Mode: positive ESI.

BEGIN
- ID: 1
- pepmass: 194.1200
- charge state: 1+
194.1175,100 precursor
177.0071,4
164.9848,4
149.0121,5
138.0661,6
136.0481,3
135.0440,45 C8H7O2+
133.0858,18
130.0165,4
129.0203,3
107.0703,4
89.0598,77
87.0442,5 C4H7O2+
58.0656,14 C3H8N+
END
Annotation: Ion C11H16NO2+, likely [M+H]+ of C11H15NO2; structure open. Elutes at 0.2 min.

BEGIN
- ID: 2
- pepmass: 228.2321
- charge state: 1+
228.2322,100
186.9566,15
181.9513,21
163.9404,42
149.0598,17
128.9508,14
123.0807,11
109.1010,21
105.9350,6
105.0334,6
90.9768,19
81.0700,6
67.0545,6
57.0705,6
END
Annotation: Ion formula probably C14H30NO+. Elutes at 0.2 min.

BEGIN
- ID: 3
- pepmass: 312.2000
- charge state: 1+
288.9278,10
266.9117,11
248.9003,25
244.0930,7
239.1495,8 C10H23O6+
177.1117,6 C8H17O4+
133.0858,50 C6H13O3+
107.0855,5 C8H11+
91.0544,5 C7H7+
90.0630,6
89.0598,99 C4H9O2+
73.0287,100 C3H5O2+
71.0858,7 C5H11+
57.0703,6 C4H9+
END
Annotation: Ion C13H30NO7+, likely [M+NH4]+ of C13H26O7; structure open. This scan alone may not settle the call. Elutes at 0.2 min.
Possible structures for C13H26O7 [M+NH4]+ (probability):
O=CCCOCCOCCOCCOCCOCCO (in silico), p=0.12
OCCOCCOCCOCCOCCOCC1CO1, p=0.04
not listed, p=0.84

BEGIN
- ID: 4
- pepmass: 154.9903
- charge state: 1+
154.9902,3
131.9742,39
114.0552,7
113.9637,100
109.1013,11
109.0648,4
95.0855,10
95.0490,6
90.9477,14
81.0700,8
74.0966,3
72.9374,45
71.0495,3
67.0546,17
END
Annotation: Likely inorganic or metal-containing ion. Elutes at 0.1 min.

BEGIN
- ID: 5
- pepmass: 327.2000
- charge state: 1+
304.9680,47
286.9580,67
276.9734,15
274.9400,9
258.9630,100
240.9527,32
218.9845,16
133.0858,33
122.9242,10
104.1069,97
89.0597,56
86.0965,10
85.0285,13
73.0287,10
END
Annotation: Ion formula probably C14H31O8+. This scan alone may not settle the call. Much of the strong signal is not assigned to this ion. Elutes at 0.2 min.

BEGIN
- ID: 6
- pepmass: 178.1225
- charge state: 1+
178.1225,100 precursor
142.1227,6
131.0190,7
128.1069,6 C7H14NO+
127.1228,10
120.0527,4
119.0491,43 C8H7O+
118.0861,8
91.0542,10 C7H7+
86.0965,19 C5H12N+
84.0809,13 C5H10N+
73.0286,5
64.0162,7
58.0656,19 C3H8N+
END
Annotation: [M]+ of C11H16NO; best candidate, uncertain: trimethyl(phenacyl)azanium, C[N+](C)(C)CC(=O)c1ccccc1. Elutes at 0.2 min.
Possible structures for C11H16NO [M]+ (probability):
trimethyl(phenacyl)azanium, C[N+](C)(C)CC(=O)c1ccccc1, p=0.58
not listed, p=0.42

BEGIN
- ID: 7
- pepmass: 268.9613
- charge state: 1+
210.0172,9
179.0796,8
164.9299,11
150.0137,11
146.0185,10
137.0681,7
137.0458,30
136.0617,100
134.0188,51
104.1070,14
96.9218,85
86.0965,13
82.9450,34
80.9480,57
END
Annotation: No confident formula. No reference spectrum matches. Elutes at 0.3 min.

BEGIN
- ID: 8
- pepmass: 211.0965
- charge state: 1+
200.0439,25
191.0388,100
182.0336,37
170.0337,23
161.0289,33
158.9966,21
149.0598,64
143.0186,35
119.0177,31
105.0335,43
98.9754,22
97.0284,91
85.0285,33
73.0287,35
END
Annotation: Fragments with one fitting formula: 85.0285 C4H5O2+, 73.0287 C3H5O2+. No confident formula. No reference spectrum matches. Elutes at 0.2 min.

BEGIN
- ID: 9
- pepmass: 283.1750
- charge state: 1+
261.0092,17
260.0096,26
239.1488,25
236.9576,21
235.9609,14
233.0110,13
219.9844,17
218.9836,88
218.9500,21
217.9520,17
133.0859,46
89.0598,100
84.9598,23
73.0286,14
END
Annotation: Tentatively Hexaethylene glycol, OCCOCCOCCOCCOCCOCCO or a related isomer (C12H26O7, [M+H]+). Much of the strong signal is not assigned to this ion. Elutes at 0.2 min.

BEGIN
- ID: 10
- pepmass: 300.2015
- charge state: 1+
290.9111,4
283.1742,41 C12H27O7+
262.9175,6
254.9309,7
253.9314,11
252.9310,6
234.9236,5
232.9256,4
225.9368,6
216.9508,4
177.1122,14
133.0859,46 C6H13O3+
89.0598,100 C4H9O2+
87.0443,5 C4H7O2+
END
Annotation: Likely Hexaethylene glycol, OCCOCCOCCOCCOCCOCCO or a close isomer (C12H26O7, [M+NH4]+). Likely class: Organooxygen compounds. Elutes at 0.2 min.
Possible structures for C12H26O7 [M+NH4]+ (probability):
Hexaethylene glycol, OCCOCCOCCOCCOCCOCCO, p=0.44
not listed, p=0.56

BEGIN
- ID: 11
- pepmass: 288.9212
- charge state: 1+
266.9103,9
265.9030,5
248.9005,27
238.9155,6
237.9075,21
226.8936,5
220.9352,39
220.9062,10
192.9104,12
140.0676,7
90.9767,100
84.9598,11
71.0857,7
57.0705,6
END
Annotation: Likely inorganic or metal-containing ion. Elutes at 0.1 min.

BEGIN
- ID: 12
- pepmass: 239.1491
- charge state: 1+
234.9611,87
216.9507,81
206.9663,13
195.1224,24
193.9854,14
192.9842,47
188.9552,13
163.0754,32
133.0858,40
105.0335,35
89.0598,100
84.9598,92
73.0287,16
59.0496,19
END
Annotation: Ion formula probably C10H23O6+. May be an in-source fragment. Much of the strong signal is not assigned to this ion. Elutes at 0.2 min.

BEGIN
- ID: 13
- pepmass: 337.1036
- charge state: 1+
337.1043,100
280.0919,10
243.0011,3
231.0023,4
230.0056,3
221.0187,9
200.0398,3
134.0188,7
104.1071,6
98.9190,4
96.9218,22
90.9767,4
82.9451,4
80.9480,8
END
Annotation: Ion formula probably C18H18NaO5+. Another ion of the same compound would help confirm this. Elutes at 0.3 min.

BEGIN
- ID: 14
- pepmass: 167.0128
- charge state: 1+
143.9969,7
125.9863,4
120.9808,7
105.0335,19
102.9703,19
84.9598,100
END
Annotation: Likely inorganic or metal-containing ion. Elutes at 0.2 min.

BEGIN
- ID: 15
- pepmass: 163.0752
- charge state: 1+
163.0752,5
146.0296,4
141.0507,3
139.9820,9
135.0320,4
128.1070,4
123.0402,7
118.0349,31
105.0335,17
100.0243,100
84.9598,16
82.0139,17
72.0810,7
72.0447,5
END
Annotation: Ion formula probably C10H11O2+. May be an in-source fragment. Much of the strong signal is not assigned to this ion. Elutes at 0.2 min.

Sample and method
Sample origin: Homo sapiens
Acquired on: Q Exactive
Extract: ethanol-water (9:1)
Material: oral cavity swab
Method: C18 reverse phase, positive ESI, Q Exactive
Time: day 14
Tags: SEED, untargeted metabolomics, fecal
Accession: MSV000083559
